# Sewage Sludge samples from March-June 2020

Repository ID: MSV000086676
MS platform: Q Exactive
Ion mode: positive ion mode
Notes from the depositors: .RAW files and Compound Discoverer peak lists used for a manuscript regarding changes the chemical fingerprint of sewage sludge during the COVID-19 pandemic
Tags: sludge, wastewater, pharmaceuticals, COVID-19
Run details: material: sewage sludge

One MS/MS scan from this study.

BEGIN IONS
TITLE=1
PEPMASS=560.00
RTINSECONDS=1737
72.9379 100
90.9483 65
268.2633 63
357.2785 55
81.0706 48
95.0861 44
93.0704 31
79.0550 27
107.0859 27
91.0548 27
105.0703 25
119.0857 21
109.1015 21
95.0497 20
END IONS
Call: Reads as inorganic or metal-containing ion. This scan alone may not settle the call. (p = 0.78)
